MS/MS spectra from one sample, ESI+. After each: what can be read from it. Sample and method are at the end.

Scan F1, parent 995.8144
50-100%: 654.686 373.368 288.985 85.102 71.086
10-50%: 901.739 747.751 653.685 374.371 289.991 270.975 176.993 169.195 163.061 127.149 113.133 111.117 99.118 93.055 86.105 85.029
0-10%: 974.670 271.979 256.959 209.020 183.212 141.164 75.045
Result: Low-mass fragments fit 163.061 C6H11O5+, 127.149 C9H19+, 113.133 C8H17+, 111.117 C8H15+, 99.118 C7H15+, 93.055 C3H9O3+, 85.102 C6H13+, 85.029 C4H5O2+. Formula: undetermined. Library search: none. Retention 1658 s.

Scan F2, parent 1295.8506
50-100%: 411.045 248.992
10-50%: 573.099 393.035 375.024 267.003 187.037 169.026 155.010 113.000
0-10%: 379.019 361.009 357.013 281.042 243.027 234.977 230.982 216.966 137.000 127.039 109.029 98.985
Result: Low-mass fragments fit 127.039 C6H7O3+, 109.029 C6H5O2+. Formula: undetermined. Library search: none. Retention 1658 s.

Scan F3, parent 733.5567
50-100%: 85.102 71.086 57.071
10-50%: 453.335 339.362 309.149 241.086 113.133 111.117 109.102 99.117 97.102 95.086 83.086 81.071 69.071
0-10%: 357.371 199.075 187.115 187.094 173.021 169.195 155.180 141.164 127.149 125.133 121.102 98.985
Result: Low-mass fragments fit 155.180 C11H23+, 141.164 C10H21+, 127.149 C9H19+, 125.133 C9H17+, 121.102 C9H13+, 113.133 C8H17+, 111.117 C8H15+, 109.102 C8H13+, 99.117 C7H15+, 97.102 C7H13+, 95.086 C7H11+, 85.102 C6H13+, 83.086 C6H11+, 81.071 C6H9+, 71.086 C5H11+. Formula: undetermined. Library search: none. Retention 1658 s.

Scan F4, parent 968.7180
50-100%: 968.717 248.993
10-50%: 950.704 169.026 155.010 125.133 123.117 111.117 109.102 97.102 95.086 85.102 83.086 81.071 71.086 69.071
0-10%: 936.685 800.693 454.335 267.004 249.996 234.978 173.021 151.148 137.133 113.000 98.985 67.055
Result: Low-mass fragments fit 151.148 C11H19+, 137.133 C10H17+, 125.133 C9H17+, 123.117 C9H15+, 111.117 C8H15+, 109.102 C8H13+, 97.102 C7H13+, 95.086 C7H11+, 85.102 C6H13+, 83.086 C6H11+, 81.071 C6H9+, 71.086 C5H11+. Formula: undetermined. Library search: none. Retention 1659 s.

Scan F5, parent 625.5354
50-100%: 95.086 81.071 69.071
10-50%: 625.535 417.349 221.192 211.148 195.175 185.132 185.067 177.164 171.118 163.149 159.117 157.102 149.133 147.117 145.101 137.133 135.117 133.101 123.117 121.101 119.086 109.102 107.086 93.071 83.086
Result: Tentative composition C45H69O+. Confidence 0.58. Retention 1659 s.
Peak assignments: 69.071 = C5H9+; 81.071 = C6H9+; 83.086 = C6H11+; 93.071 = C7H9+; 95.086 = C7H11+; 107.086 = C8H11+; 109.102 = C8H13+; 119.086 = C9H11+; 121.101 = C9H13+; 123.117 = C9H15+; 133.101 = C10H13+; 135.117 = C10H15+; 137.133 = C10H17+; 145.101 = C11H13+; 147.117 = C11H15+; 149.133 = C11H17+; 157.102 = C12H13+; 159.117 = C12H15+; 163.149 = C12H19+; 171.118 = C13H15+; 177.164 = C13H21+; 195.175 = C13H23O+; 211.148 = C16H19+; 221.192 = C15H25O+; 625.535 = C45H69O+ precursor

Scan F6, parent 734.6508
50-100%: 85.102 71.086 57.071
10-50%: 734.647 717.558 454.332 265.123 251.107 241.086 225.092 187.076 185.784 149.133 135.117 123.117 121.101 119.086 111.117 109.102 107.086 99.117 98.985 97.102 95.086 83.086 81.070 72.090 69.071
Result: C43H90O6P+; most likely C43H89O6P as [M+H]+. No structure assigned. What was isolated is the M+1 isotope of that ion. Confidence 0.85. Retention 1660 s.

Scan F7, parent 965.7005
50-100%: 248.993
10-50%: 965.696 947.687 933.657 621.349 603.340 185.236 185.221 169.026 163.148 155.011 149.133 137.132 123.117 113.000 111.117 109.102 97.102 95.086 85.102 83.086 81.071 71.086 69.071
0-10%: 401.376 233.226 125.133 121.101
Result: Low-mass fragments fit 125.133 C9H17+, 123.117 C9H15+, 121.101 C9H13+, 111.117 C8H15+, 109.102 C8H13+, 97.102 C7H13+, 95.086 C7H11+, 85.102 C6H13+, 83.086 C6H11+, 81.071 C6H9+, 71.086 C5H11+, 69.071 C5H9+. Formula: undetermined. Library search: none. Retention 1660 s.

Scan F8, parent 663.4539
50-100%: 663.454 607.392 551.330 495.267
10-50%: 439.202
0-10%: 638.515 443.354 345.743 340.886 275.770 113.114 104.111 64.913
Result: [M+H]+ of C42H63O4P, probably Tris(2,4-di-tert-butylphenyl)phosphate, CC(C)(C)c1ccc(OP(=O)(Oc2ccc(C(C)(C)C)cc2C(C)(C)C)Oc2ccc(C(C)(C)C)cc2C(C)(C)C)c(C(C)(C)C)c1. Confidence 0.79. Retention 1660 s.
Candidates for C42H63O4P [M+H]+, with the chance of each: 79% Tris(2,4-di-tert-butylphenyl)phosphate, CC(C)(C)c1ccc(OP(=O)(Oc2ccc(C(C)(C)C)cc2C(C)(C)C)Oc2ccc(C(C)(C)C)cc2C(C)(C)C)c(C(C)(C)C)c1; 4% tris(3,5-ditert-butylphenyl) phosphate, CC(C)(C)c1cc(OP(=O)(Oc2cc(C(C)(C)C)cc(C(C)(C)C)c2)Oc2cc(C(C)(C)C)cc(C(C)(C)C)c2)cc(C(C)(C)C)c1; 17% not listed
Peak assignments: 495.267 = C30H40O4P+; 551.330 = C34H48O4P+; 607.392 = C38H56O4P+ (loss of C4H8); 663.454 = C42H64O4P+ precursor

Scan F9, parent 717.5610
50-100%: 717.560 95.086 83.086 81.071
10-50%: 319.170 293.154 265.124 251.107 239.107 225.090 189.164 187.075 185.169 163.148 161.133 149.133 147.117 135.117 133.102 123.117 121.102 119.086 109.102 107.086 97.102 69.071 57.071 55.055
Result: C51H73O2+; most likely C51H72O2 as [M+H]+. No structure assigned. Confidence 0.80. Retention 1661 s.
Candidates for C51H72O2 [M+H]+, with the chance of each: 10% MK-8, CC(C)=CCCC(C)=CCCC(C)=CCCC(C)=CCCC(C)=CCCC(C)=CCCC(C)=CCCC(C)=CCC1=C(C)C(=O)c2ccccc2C1=O; 10% CCC(C)=CCCC(C)=CCCC(C)=CCCC(C)=CCCC(C)=CCCC(C)=CCCC(C)=CCCC(C)=CCC1=CC(=O)c2ccccc2C1=O; 80% not listed
Peak assignments: 55.055 = C4H7+; 57.071 = C4H9+; 69.071 = C5H9+; 81.071 = C6H9+; 83.086 = C6H11+; 95.086 = C7H11+; 97.102 = C7H13+; 107.086 = C8H11+; 109.102 = C8H13+; 119.086 = C9H11+; 121.102 = C9H13+; 123.117 = C9H15+; 133.102 = C10H13+; 135.117 = C10H15+; 147.117 = C11H15+; 149.133 = C11H17+; 161.133 = C12H17+; 163.148 = C12H19+; 189.164 = C14H21+; 239.107 = C16H15O2+; 251.107 = C17H15O2+; 265.124 = C18H17O2+; 319.170 = C22H23O2+; 717.560 = C51H73O2+ precursor

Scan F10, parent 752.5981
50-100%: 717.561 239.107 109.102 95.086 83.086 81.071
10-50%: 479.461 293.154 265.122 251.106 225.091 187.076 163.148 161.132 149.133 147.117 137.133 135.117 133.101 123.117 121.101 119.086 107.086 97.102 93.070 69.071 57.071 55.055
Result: C51H78NO3+; most likely C51H74O3 as [M+NH4]+. No structure assigned. Confidence 0.79. Retention 1661 s.
Peak assignments: 55.055 = C4H7+; 57.071 = C4H9+; 69.071 = C5H9+; 81.071 = C6H9+; 83.086 = C6H11+; 93.070 = C7H9+; 95.086 = C7H11+; 97.102 = C7H13+; 107.086 = C8H11+; 109.102 = C8H13+; 119.086 = C9H11+; 121.101 = C9H13+; 123.117 = C9H15+; 133.101 = C10H13+; 135.117 = C10H15+; 137.133 = C10H17+; 147.117 = C11H15+; 149.133 = C11H17+; 161.132 = C12H17+; 163.148 = C12H19+; 187.076 = C12H11O2+; 293.154 = C20H21O2+

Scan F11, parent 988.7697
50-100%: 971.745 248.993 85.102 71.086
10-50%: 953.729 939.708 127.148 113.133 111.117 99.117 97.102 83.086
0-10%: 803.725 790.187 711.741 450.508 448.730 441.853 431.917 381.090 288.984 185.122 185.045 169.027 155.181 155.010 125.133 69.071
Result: Neutral losses: NH3 to 971.745. Low-mass fragments fit 155.181 C11H23+, 127.148 C9H19+, 125.133 C9H17+, 113.133 C8H17+, 111.117 C8H15+, 99.117 C7H15+, 97.102 C7H13+, 85.102 C6H13+, 83.086 C6H11+, 69.071 C5H9+. Formula: undetermined. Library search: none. Retention 1661 s.

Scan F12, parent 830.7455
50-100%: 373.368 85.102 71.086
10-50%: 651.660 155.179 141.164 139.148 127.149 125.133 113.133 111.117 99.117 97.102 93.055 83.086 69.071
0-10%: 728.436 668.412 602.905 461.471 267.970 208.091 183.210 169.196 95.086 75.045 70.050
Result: Low-mass fragments fit 169.196 C12H25+, 139.148 C10H19+, 127.149 C9H19+, 125.133 C9H17+, 113.133 C8H17+, 111.117 C8H15+, 99.117 C7H15+, 97.102 C7H13+, 95.086 C7H11+, 93.055 C3H9O3+, 85.102 C6H13+, 83.086 C6H11+, 75.045 C3H7O2+, 71.086 C5H11+, 69.071 C5H9+. Formula: undetermined. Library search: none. Retention 1662 s.

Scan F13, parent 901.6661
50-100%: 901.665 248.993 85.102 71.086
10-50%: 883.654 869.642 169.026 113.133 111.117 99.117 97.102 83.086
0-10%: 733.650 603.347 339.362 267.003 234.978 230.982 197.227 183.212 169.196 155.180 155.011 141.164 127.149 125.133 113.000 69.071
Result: Tentatively PGP-Me, COP(=O)(O)OCC(O)COP(=O)(O)OCC(COCCC(C)CCCC(C)CCCC(C)CCCC(C)C)OCCC(C)CCCC(C)CCCC(C)CCCC(C)C or a related isomer (C47H98O11P2, [M+H]+). Confidence 0.54. Retention 1663 s.
Candidates for C47H98O11P2 [M+H]+, with the chance of each: 54% PGP-Me, COP(=O)(O)OCC(O)COP(=O)(O)OCC(COCCC(C)CCCC(C)CCCC(C)CCCC(C)C)OCCC(C)CCCC(C)CCCC(C)CCCC(C)C; 46% not listed
Peak assignments: 69.071 = C5H9+; 71.086 = C5H11+; 83.086 = C6H11+; 85.102 = C6H13+; 97.102 = C7H13+; 99.117 = C7H15+; 111.117 = C8H15+; 113.000 = CH6O4P+; 113.133 = C8H17+; 125.133 = C9H17+; 127.149 = C9H19+; 141.164 = C10H21+; 155.011 = C3H8O5P+; 155.180 = C11H23+; 169.026 = C4H10O5P+; 169.196 = C12H25+; 230.982 = C4H9O7P2+; 733.650 = C43H90O6P+; 869.642 = C46H95O10P2+ (loss of CH4O); 901.665 = C47H99O11P2+ precursor

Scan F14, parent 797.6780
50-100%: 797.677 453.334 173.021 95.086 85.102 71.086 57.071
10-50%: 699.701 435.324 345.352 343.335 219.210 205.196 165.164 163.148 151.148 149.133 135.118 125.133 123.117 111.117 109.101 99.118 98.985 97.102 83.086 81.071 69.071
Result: Low-mass fragments fit 149.133 C11H17+, 135.118 C10H15+, 125.133 C9H17+, 123.117 C9H15+, 111.117 C8H15+, 109.101 C8H13+, 99.118 C7H15+, 97.102 C7H13+, 95.086 C7H11+, 85.102 C6H13+, 83.086 C6H11+, 81.071 C6H9+. Formula: undetermined. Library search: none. Retention 1664 s.

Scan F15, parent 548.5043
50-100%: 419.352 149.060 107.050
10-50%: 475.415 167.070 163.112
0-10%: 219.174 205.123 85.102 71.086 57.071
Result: [M+NH4]+ of C35H62O3; probably Irganox 1076, CCCCCCCCCCCCCCCCCCOC(=O)CCc1cc(C(C)(C)C)c(O)c(C(C)(C)C)c1 or a near isomer. Likely class: Fatty Acyls. Confidence 0.73. Retention 1664 s.
Candidates for C35H62O3 [M+NH4]+, with the chance of each: 73% Irganox 1076, CCCCCCCCCCCCCCCCCCOC(=O)CCc1cc(C(C)(C)C)c(O)c(C(C)(C)C)c1; 5% octadecyl 3-(2,3-ditert-butyl-4-hydroxyphenyl)propanoate, CCCCCCCCCCCCCCCCCCOC(=O)CCc1ccc(O)c(C(C)(C)C)c1C(C)(C)C; 22% not listed
Peak assignments: 57.071 = C4H9+; 71.086 = C5H11+; 107.050 = C7H7O+; 149.060 = C9H9O2+; 163.112 = C11H15O+; 167.070 = C9H11O3+; 205.123 = C13H17O2+

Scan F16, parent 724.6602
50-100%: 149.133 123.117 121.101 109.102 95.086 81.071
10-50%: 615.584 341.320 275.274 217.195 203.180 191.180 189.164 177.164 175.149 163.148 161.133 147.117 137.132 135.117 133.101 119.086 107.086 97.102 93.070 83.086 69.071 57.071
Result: Candidate ion formulas, none certain: C48H86NO3+ (72% of fragment height). Top candidate: [M+NH4]+ of C48H82O3. If C48H86NO3+: fragment formulas: 275.274 C20H35+, 203.180 C15H23+, 191.180 C14H23+, 177.164 C13H21+, 175.149 C13H19+, 163.148 C12H19+, 161.133 C12H17+, 149.133 C11H17+, 147.117 C11H15+, 137.132 C10H17+, 135.117 C10H15+, 133.101 C10H13+, 123.117 C9H15+, 121.101 C9H13+, 119.086 C9H11+, 109.102 C8H13+, 107.086 C8H11+, 97.102 C7H13+, 95.086 C7H11+, 93.070 C7H9+, 83.086 C6H11+, 81.071 C6H9+, 69.071 C5H9+, 57.071 C4H9+. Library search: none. Retention 1664 s.

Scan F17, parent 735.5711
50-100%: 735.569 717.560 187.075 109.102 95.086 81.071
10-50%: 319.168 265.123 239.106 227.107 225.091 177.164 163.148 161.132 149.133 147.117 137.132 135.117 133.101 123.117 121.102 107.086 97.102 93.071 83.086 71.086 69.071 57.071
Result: Low-mass fragments fit 135.117 C10H15+, 133.101 C10H13+, 123.117 C9H15+, 121.102 C9H13+, 109.102 C8H13+, 107.086 C8H11+, 97.102 C7H13+, 95.086 C7H11+, 93.071 C7H9+, 83.086 C6H11+, 81.071 C6H9+. Formula: undetermined. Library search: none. Retention 1665 s.

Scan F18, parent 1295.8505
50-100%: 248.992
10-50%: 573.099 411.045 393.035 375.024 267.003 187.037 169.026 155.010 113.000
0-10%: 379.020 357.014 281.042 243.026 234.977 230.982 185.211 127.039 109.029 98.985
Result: Low-mass fragments fit 127.039 C6H7O3+, 109.029 C6H5O2+. Formula: undetermined. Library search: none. Retention 1665 s.

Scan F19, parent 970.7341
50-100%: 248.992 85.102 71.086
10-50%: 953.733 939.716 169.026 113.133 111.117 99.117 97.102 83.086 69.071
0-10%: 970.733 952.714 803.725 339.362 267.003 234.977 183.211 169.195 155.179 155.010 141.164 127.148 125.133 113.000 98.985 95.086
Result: Low-mass fragments fit 127.148 C9H19+, 125.133 C9H17+, 113.133 C8H17+, 111.117 C8H15+, 99.117 C7H15+, 97.102 C7H13+, 85.102 C6H13+, 83.086 C6H11+, 71.086 C5H11+, 69.071 C5H9+. Formula: undetermined. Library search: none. Retention 1665 s.

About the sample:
Species: Halapricum desulfurican
MS platform: Q Exactive
Material: archaeal cells, intact polar lipids
Strain: HSR12-1
Title: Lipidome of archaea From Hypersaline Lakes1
